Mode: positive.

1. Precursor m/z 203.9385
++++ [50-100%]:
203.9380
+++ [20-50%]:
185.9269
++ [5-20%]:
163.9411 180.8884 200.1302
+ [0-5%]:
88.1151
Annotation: Ion formula probably C4H5Cl3NO2+. Eluted at 742 s.

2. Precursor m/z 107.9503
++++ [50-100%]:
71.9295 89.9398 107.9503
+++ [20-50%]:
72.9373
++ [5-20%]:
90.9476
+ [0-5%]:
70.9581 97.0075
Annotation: Likely inorganic or metal-containing ion. Confidence 0.80. Eluted at 743 s.

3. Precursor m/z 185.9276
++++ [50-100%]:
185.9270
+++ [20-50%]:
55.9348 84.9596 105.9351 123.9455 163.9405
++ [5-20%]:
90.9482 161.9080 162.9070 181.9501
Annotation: Likely inorganic or metal-containing ion. Confidence 0.80. Eluted at 744 s.

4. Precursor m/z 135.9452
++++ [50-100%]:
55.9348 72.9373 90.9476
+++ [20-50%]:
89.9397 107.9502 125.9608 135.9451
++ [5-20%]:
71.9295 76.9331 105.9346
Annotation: Likely inorganic or metal-containing ion. Confidence 0.80. Eluted at 744 s.

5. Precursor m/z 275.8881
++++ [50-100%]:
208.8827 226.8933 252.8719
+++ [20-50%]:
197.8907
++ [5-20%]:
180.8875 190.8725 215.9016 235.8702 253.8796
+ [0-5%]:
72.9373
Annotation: Likely inorganic or metal-containing ion. Confidence 0.80. Eluted at 747 s.

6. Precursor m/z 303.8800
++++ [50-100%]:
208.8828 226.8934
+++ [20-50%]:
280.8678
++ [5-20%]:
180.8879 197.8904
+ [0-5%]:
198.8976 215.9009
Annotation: Likely inorganic or metal-containing ion. Confidence 0.80. Eluted at 747 s.

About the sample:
Organism or sample type: Mus musculus
Mass spectrometer: Q Exactive
Study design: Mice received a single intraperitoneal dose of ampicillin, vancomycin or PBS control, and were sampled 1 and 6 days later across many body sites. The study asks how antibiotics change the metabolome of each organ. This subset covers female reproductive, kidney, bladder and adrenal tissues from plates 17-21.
Material: adrenal gland
Extract: methanol-water (1:1)
Sex: female
Method: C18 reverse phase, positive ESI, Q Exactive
Project: ABX 3D Mouse Plates 17-21
Keywords: Antibiotics, mouse models
